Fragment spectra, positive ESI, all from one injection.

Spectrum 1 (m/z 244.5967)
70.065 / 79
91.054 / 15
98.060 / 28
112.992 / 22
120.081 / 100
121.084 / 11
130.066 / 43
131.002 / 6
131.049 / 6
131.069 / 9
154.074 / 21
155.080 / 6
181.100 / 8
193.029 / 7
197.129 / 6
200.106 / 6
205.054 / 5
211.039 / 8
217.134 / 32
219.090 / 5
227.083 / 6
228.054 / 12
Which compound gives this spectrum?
Not annotated. Elutes at 10.3 min.

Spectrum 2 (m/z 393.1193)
290.093 / 100 C17H12N3O2+
291.096 / 19
303.125 / 6 C18H15N4O+ loss of C2H2O4
347.115 / 6 C19H15N4O3+ loss of CH2O2
375.110 / 23 C20H15N4O4+ loss of H2O
376.112 / 5
What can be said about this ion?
Tentative composition C20H17N4O5+. Elutes at 10.4 min.

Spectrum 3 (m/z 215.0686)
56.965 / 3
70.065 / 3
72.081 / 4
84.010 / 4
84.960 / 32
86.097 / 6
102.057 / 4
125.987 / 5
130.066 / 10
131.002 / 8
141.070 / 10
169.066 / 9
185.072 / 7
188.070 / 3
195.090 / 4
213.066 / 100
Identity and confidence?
Low-mass fragments fit 86.097 C5H12N+. Elutes at 10.5 min.

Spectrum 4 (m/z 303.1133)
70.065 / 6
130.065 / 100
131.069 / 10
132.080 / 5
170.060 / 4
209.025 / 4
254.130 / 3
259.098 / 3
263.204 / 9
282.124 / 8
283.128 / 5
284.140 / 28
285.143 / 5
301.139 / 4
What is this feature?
Low-mass fragments fit 130.065 C9H8N+, 70.065 C4H8N+. Elutes at 10.3 min.

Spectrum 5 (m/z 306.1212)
70.065 / 16 C4H8N+
130.066 / 100 C9H8N+
131.069 / 26
185.071 / 21 C11H9N2O+
193.028 / 9
195.055 / 10 C12H7N2O+
213.067 / 36
213.091 / 8 C14H13O2+ loss of C2H4N3Na
217.037 / 7
229.048 / 8
234.129 / 7
263.206 / 19
263.906 / 14
268.107 / 7 C13H15N3NaO2+ loss of C3H2
278.091 / 11 C14H13N3NaO2+ loss of C2H4
283.111 / 7
284.142 / 7
288.198 / 9
290.096 / 8
290.210 / 9
301.085 / 8
306.122 / 54 C16H17N3NaO2+ (precursor)
Annotation?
Tentative composition C16H17N3NaO2+. Elutes at 10.1 min.

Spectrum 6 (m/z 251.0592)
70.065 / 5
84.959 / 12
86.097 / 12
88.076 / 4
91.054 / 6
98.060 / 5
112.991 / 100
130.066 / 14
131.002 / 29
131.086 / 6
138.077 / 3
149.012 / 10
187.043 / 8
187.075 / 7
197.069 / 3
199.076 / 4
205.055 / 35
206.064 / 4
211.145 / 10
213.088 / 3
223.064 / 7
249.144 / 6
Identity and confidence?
Likely calcium adduct ion: CaC12H14NONa+. Elutes at 10.4 min.

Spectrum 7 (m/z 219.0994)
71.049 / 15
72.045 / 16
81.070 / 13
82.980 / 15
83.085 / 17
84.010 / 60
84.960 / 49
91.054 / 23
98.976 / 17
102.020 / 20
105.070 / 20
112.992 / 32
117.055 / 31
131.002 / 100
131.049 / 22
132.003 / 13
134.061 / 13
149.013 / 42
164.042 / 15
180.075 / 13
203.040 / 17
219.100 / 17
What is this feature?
Composition C11H16NaO3+; not identified further. This ion alone may not settle the call. Much of the strong signal is not assigned to this ion. Elutes at 10.8 min.

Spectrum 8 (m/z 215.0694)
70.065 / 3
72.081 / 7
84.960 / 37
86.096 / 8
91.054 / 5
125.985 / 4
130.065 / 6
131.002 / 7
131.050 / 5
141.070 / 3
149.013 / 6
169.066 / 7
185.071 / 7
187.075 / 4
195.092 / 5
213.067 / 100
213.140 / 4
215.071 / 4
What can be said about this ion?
Low-mass fragments fit 91.054 C7H7+, 86.096 C5H12N+, 72.081 C4H10N+. Elutes at 10.5 min.

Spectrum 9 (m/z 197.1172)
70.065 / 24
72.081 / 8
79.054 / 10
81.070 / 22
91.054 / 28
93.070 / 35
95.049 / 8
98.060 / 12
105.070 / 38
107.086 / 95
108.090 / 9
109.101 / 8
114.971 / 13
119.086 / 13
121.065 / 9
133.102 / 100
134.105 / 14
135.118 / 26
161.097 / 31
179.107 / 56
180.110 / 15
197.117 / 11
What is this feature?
Mass differences fit H2O to 179.107, 2 H2O to 161.097, CH2O2 + H2O to 133.102. Low-mass fragments fit 135.118 C10H15+, 133.102 C10H13+, 121.065 C8H9O+, 119.086 C9H11+, 109.101 C8H13+, 107.086 C8H11+, 105.070 C8H9+, 95.049 C6H7O+, 93.070 C7H9+, 91.054 C7H7+, 81.070 C6H9+, 79.054 C6H7+, 72.081 C4H10N+. Elutes at 10.9 min.

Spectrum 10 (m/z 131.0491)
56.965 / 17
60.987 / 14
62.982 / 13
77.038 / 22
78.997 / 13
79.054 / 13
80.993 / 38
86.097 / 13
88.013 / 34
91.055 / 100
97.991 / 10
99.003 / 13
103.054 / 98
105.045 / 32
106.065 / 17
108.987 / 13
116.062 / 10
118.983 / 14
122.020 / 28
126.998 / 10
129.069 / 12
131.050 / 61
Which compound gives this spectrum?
Mass differences fit CO to 103.054. Low-mass fragments fit 103.054 C8H7+, 91.055 C7H7+, 77.038 C6H5+. Elutes at 10.4 min.

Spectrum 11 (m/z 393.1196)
290.093 / 100 C17H12N3O2+
291.096 / 21
292.099 / 3
303.125 / 5 C18H15N4O+ loss of C2H2O4
347.114 / 7 C19H15N4O3+ loss of CH2O2
375.110 / 31 C20H15N4O4+ loss of H2O
376.111 / 5
What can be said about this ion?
Tentative composition C20H17N4O5+. Elutes at 10.4 min.

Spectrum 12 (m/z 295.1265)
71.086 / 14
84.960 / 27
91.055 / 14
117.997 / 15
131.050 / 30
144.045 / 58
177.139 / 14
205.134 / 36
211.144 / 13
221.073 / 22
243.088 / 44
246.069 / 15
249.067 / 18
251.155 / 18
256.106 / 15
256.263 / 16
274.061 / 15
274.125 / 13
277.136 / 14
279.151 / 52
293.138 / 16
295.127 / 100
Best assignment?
Low-mass fragments fit 91.055 C7H7+, 71.086 C5H11+. Elutes at 10.7 min.

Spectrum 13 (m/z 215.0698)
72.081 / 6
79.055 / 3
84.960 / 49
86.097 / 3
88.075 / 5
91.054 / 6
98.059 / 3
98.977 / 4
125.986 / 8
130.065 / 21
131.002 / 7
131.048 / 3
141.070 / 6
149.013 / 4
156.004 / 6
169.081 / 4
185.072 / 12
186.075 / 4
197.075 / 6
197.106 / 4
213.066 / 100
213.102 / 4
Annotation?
Tentative composition C13H11O3+. This spectrum alone may not be enough to confirm it. Much of the strong signal is not assigned to this ion. Elutes at 10.6 min.

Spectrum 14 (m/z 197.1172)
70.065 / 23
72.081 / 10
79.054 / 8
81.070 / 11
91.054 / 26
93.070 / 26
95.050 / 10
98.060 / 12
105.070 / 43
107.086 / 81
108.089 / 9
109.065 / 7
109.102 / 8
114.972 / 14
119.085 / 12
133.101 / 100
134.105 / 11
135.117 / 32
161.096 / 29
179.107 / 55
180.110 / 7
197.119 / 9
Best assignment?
Mass differences fit H2O to 179.107, 2 H2O to 161.096, CH2O2 + H2O to 133.101. Low-mass fragments fit 135.117 C10H15+, 133.101 C10H13+, 119.085 C9H11+, 109.102 C8H13+, 109.065 C7H9O+, 107.086 C8H11+, 105.070 C8H9+, 95.050 C6H7O+, 93.070 C7H9+, 91.054 C7H7+, 81.070 C6H9+, 79.054 C6H7+, 72.081 C4H10N+. Elutes at 10.8 min.

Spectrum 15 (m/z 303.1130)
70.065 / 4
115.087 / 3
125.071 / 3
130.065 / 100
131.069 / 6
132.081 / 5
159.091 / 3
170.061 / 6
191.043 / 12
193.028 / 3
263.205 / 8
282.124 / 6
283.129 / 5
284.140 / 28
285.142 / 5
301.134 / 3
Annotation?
Candidate ion formulas, none certain: C19H15N2O2+ (score 0.12, explains 45%). Low-mass fragments fit 132.081 C9H10N+, 130.065 C9H8N+. Elutes at 10.2 min.

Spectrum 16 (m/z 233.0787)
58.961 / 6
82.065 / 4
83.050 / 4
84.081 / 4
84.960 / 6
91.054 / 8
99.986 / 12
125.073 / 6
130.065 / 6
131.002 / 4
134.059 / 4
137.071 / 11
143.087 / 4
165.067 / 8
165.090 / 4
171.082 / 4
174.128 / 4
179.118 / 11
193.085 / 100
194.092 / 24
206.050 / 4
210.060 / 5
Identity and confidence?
Low-mass fragments fit 137.071 C7H9N2O+, 130.065 C9H8N+, 91.054 C7H7+. Elutes at 10.1 min.

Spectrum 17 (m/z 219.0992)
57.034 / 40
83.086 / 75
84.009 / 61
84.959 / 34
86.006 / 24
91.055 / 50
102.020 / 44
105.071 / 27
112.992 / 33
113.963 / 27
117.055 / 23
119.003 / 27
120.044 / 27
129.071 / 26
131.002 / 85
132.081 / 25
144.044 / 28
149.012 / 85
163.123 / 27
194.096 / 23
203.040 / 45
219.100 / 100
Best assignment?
Low-mass fragments fit 117.055 C5H9O3+, 91.055 C7H7+, 83.086 C6H11+, 57.034 C3H5O+. Elutes at 10.8 min.

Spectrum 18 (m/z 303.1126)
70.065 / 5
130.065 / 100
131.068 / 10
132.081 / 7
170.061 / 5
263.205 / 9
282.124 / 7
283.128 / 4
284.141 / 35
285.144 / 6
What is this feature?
Low-mass fragments fit 132.081 C9H10N+, 130.065 C9H8N+, 70.065 C4H8N+. Elutes at 10.2 min.

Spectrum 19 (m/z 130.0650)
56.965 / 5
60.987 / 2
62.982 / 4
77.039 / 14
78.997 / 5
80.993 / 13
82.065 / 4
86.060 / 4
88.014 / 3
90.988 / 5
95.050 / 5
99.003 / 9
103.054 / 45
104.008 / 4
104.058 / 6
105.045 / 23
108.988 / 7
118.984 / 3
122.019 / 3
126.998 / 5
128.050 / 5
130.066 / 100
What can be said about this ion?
Composition C9H8N+; not identified further. Elutes at 10.1 min.

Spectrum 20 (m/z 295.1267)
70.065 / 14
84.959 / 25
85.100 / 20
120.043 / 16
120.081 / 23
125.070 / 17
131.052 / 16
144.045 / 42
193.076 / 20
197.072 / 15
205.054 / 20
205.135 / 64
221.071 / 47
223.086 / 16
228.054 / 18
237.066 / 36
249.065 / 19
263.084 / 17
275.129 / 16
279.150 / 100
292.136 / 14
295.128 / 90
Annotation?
Low-mass fragments fit 120.081 C8H10N+, 70.065 C4H8N+. Elutes at 10.7 min.

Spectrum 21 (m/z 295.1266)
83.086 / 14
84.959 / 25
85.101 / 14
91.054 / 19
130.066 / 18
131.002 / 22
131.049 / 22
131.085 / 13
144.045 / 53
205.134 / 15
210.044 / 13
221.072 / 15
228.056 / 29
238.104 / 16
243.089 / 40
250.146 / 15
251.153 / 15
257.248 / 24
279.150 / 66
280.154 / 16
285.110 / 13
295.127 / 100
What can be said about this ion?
Low-mass fragments fit 130.066 C9H8N+, 91.054 C7H7+, 85.101 C6H13+, 83.086 C6H11+. Elutes at 10.7 min.

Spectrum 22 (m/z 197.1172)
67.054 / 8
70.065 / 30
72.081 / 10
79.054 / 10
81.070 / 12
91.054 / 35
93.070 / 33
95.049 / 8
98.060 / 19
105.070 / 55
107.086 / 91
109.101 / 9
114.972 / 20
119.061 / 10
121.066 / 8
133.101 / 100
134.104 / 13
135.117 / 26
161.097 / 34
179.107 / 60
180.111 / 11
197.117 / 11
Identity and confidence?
Mass differences fit H2O to 179.107, 2 H2O to 161.097, CH2O2 + H2O to 133.101. Low-mass fragments fit 135.117 C10H15+, 133.101 C10H13+, 109.101 C8H13+, 107.086 C8H11+, 105.070 C8H9+, 93.070 C7H9+, 91.054 C7H7+, 81.070 C6H9+, 79.054 C6H7+, 72.081 C4H10N+, 67.054 C5H7+. Elutes at 10.8 min.

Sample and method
Organism: Pseudomonas aurantiaca
Mass spectrometer: maXis
Preparation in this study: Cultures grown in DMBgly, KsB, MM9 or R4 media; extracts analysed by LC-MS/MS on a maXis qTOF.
This injection: strain: PB-St2; medium: KsB
Title: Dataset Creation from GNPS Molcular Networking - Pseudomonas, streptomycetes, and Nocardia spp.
